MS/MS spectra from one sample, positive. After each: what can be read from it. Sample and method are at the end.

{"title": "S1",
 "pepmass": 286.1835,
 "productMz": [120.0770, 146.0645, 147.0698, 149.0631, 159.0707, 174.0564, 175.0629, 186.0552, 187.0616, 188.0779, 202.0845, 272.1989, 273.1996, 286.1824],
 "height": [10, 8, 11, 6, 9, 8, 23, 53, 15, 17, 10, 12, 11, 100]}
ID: Tentative composition C18H24NO2+. A better scan would help confirm this. It comes off at 6.4 min.

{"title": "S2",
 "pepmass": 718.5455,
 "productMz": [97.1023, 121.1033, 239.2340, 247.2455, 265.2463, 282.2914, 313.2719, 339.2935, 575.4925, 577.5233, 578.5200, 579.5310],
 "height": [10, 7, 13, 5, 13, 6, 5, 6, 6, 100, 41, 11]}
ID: Tentative composition C39H77NO8P+. Likely class: Glycerophospholipids. It comes off at 6.4 min.
Assigned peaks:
577.5233 = C37H69O4+
313.2719 = C19H37O3+
97.1023 = C7H13+

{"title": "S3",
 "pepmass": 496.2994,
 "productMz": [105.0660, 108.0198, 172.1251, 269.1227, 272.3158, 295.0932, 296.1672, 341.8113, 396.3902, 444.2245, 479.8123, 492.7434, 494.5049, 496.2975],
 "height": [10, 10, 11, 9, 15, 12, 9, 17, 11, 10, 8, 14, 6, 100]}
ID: Tentative composition C28H44NNaO3P+. Another ion of the same compound would help confirm this. It comes off at 6.5 min.

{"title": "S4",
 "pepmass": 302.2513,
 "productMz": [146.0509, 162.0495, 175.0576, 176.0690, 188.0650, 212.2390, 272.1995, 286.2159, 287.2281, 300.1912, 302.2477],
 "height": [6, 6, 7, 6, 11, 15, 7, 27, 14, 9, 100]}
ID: Tentative composition C20H32NO+. A better scan would help confirm this. It comes off at 6.7 min.

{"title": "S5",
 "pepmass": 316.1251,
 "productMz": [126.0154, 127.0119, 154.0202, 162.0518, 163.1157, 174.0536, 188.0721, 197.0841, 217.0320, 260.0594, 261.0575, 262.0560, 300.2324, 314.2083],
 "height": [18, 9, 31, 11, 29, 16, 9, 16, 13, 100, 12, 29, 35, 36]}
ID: Tentative composition C17H19ClN3O+. A better scan would help confirm this. It comes off at 7.0 min.

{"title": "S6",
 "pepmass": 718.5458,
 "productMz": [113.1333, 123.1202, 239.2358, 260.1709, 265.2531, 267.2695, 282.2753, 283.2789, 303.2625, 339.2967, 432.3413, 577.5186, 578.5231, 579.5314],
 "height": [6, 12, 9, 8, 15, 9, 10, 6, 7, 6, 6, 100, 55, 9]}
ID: Tentative composition C39H77NO8P+. It comes off at 7.0 min.
Assigned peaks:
578.5231 = C33H73NO4P+
577.5186 = C37H69O4+
267.2695 = C18H35O+
265.2531 = C18H33O+
239.2358 = C16H31O+
113.1333 = C8H17+

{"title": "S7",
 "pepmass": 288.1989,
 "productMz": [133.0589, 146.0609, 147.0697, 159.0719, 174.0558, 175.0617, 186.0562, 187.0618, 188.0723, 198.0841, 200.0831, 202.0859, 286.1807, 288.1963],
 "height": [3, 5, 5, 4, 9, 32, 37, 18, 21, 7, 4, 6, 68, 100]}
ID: Probably not a sample metabolite as such: calcium adduct ion, CaC17H30N+. It comes off at 7.1 min.

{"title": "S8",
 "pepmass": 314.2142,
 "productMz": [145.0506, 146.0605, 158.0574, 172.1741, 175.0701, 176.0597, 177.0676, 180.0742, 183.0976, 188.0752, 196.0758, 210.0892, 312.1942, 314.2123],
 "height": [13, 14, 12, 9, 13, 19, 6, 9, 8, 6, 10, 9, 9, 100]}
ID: Tentative composition C20H28NO2+. A better scan would help confirm this. It comes off at 7.2 min.

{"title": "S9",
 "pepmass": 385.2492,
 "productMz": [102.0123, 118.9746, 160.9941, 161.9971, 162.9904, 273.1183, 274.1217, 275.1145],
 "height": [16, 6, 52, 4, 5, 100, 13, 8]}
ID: Ion C19H37N4S2+, likely [M+H]+ of C19H36N4S2; structure open. It comes off at 7.2 min.
Structure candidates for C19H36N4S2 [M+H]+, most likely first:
6-(dioctylamino)-1H-1,3,5-triazine-2,4-dithione, CCCCCCCCN(CCCCCCCC)c1nc(=S)[nH]c(=S)[nH]1, p=10%
6-[bis(2-ethylhexyl)amino]-1H-1,3,5-triazine-2,4-dithione, CCCCC(CC)CN(CC(CC)CCCC)c1nc(=S)[nH]c(=S)[nH]1, p=6%
none of these, p=84%
Assigned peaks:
273.1183 = C11H21N4S2+
118.9746 = C2H3N2S2+

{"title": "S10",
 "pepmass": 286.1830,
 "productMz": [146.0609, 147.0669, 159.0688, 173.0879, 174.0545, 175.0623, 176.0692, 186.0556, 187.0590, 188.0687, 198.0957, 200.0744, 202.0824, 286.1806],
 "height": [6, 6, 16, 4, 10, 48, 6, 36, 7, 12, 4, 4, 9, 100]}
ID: Tentative composition C18H24NO2+. It comes off at 7.3 min.
Structure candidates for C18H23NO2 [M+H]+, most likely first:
1-hydroxy-2-(non-1-en-1-yl)quinolin-4-one, CCCCCCCC=Cc1cc(=O)c2ccccc2n1O, p=24%
1-hydroxy-2-[(E)-non-2-enyl]quinolin-4-one, CCCCCCC=CCc1cc(=O)c2ccccc2n1O, p=5%
none of these, p=71%
Assigned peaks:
286.1806 = C18H24NO2+ (precursor)
188.0687 = C11H10NO2+ loss of C7H14
186.0556 = C11H8NO2+
176.0692 = C10H10NO2+
174.0545 = C10H8NO2+
146.0609 = C9H8NO+

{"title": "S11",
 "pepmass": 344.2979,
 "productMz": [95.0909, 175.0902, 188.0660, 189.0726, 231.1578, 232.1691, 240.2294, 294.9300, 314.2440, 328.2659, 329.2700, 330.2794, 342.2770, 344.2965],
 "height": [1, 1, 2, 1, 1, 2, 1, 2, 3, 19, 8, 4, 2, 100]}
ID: Tentative composition C23H38NO+. A better scan would help confirm this. It comes off at 7.4 min.
Assigned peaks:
344.2965 = C23H38NO+ (precursor)
330.2794 = C22H36NO+ loss of CH2
328.2659 = C22H34NO+ loss of CH4
240.2294 = C15H30NO+
232.1691 = C15H22NO+

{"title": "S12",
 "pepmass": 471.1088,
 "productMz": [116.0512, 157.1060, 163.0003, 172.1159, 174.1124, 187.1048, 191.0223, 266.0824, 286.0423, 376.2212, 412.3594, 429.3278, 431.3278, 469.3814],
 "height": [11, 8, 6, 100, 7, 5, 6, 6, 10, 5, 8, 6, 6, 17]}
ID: Tentative composition C26H16N4NaO4+. Another ion of the same compound would help confirm this. It comes off at 7.4 min.

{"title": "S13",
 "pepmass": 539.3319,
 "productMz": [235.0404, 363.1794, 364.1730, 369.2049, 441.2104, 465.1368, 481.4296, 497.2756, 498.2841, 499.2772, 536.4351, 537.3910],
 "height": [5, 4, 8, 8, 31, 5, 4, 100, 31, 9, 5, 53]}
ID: Tentative composition C31H49NaO4P+. Another ion of the same compound would help confirm this. It comes off at 7.4 min.
Assigned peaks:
497.2756 = C28H43NaO4P+ loss of C3H6

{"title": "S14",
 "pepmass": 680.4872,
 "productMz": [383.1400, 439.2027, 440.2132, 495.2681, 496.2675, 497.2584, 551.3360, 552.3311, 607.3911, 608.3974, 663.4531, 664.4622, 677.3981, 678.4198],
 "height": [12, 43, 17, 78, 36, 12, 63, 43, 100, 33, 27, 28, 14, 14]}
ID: [M+NH4]+ of C42H63O4P, probably Tris(2,4-di-tert-butylphenyl)phosphate, CC(C)(C)c1ccc(OP(=O)(Oc2ccc(C(C)(C)C)cc2C(C)(C)C)Oc2ccc(C(C)(C)C)cc2C(C)(C)C)c(C(C)(C)C)c1. Likely class: Organic phosphoric acids and derivatives. It comes off at 7.5 min.
Structure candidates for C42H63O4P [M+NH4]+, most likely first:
Tris(2,4-di-tert-butylphenyl)phosphate, CC(C)(C)c1ccc(OP(=O)(Oc2ccc(C(C)(C)C)cc2C(C)(C)C)Oc2ccc(C(C)(C)C)cc2C(C)(C)C)c(C(C)(C)C)c1, p=78%
none of these, p=22%
Assigned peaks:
663.4531 = C42H64O4P+ loss of NH3
607.3911 = C38H56O4P+ loss of C4H11N
495.2681 = C30H40O4P+
439.2027 = C26H32O4P+
383.1400 = C22H24O4P+

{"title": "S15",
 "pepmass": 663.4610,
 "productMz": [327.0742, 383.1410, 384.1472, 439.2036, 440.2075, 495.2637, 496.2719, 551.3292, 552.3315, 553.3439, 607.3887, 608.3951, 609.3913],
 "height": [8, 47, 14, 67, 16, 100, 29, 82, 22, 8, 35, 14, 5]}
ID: Tentative composition C42H64O4P+. A better scan would help confirm this. It comes off at 7.5 min.
Structure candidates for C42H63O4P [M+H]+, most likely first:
Tris(2,4-di-tert-butylphenyl)phosphate, CC(C)(C)c1ccc(OP(=O)(Oc2ccc(C(C)(C)C)cc2C(C)(C)C)Oc2ccc(C(C)(C)C)cc2C(C)(C)C)c(C(C)(C)C)c1, p=19%
tris(2,5-ditert-butylphenyl) phosphate, CC(C)(C)c1ccc(C(C)(C)C)c(OP(=O)(Oc2cc(C(C)(C)C)ccc2C(C)(C)C)Oc2cc(C(C)(C)C)ccc2C(C)(C)C)c1, p=3%
none of these, p=78%
Assigned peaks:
607.3887 = C38H56O4P+ loss of C4H8
553.3439 = C34H50O4P+
551.3292 = C34H48O4P+
495.2637 = C30H40O4P+
439.2036 = C26H32O4P+
383.1410 = C22H24O4P+
327.0742 = C18H16O4P+

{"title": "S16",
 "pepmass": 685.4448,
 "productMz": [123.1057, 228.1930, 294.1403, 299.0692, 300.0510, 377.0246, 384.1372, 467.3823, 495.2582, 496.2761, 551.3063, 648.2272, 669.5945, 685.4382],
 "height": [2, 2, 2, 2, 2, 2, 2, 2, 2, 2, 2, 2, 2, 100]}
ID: Tentative composition C42H63NaO4P+. Another ion of the same compound would help confirm this. It comes off at 7.7 min.

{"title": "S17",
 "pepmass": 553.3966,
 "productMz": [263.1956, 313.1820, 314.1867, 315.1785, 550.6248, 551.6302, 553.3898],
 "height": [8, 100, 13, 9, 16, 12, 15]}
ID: Tentative composition C30H58NaO5S+. It comes off at 7.7 min.
Structure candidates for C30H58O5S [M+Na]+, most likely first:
Didodecyl 3,3'-sulphinylbispropionate, CCCCCCCCCCCCOC(=O)CC[S+]([O-])CCC(=O)OCCCCCCCCCCCC, p=37%
none of these, p=63%
Assigned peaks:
553.3898 = C30H58NaO5S+ (precursor)
263.1956 = C15H28NaO2+

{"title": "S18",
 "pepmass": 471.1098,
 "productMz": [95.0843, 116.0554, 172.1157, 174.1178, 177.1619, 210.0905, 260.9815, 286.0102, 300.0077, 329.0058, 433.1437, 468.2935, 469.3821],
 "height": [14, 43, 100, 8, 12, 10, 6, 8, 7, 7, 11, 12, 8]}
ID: Tentative composition C26H16N4NaO4+. Another ion of the same compound would help confirm this. It comes off at 7.8 min.

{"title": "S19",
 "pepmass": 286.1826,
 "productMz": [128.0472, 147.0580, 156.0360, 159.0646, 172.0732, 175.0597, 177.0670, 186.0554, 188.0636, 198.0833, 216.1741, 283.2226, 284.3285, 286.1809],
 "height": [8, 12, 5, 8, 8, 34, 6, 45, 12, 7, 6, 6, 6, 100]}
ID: Tentative composition C18H24NO2+. A better scan would help confirm this. It comes off at 8.0 min.

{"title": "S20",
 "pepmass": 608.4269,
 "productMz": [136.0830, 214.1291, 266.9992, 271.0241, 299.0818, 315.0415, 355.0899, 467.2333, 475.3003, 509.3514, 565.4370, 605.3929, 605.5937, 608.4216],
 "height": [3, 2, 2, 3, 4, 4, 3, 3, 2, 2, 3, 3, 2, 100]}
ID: Tentative composition C36H60NNaO3P+. Another ion of the same compound would help confirm this. It comes off at 8.1 min.

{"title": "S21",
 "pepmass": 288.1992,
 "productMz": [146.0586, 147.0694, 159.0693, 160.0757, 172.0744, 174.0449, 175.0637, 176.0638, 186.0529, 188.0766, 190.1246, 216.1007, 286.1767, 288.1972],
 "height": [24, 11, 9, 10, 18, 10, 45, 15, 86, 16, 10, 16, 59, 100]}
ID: Ion formula C18H26NO2+; adduct and structure open. It comes off at 8.2 min.

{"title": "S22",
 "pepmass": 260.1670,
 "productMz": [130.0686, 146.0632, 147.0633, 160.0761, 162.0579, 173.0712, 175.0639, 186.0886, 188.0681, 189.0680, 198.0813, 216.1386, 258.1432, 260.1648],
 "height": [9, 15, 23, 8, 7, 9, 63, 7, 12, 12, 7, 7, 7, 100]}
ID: Tentatively 2-heptyl-3-hydroxy-4(1H)-Quinolone, CCCCCCCc1nc2ccccc2c(O)c1O (C16H21NO2, [M+H]+). It comes off at 8.3 min.

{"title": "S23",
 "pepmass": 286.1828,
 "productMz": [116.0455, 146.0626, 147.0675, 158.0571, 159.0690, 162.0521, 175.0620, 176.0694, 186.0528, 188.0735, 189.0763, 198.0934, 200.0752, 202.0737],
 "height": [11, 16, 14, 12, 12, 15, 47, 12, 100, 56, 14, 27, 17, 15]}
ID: Tentative composition C18H24NO2+. It comes off at 8.4 min.
Structure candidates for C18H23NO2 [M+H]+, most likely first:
1-hydroxy-2-(non-1-en-1-yl)quinolin-4-one, CCCCCCCC=Cc1cc(=O)c2ccccc2n1O, p=22%
1-hydroxy-2-[(E)-non-2-enyl]quinolin-4-one, CCCCCCC=CCc1cc(=O)c2ccccc2n1O, p=4%
none of these, p=74%
Assigned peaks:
198.0934 = C13H12NO+ loss of C5H12O
186.0528 = C11H8NO2+
176.0694 = C10H10NO2+

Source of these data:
Source: Pseudomonas aeruginosa
Instrument: microTOF LC
Extract: ethyl acetate/methanol
Strain: PA14
Genotype: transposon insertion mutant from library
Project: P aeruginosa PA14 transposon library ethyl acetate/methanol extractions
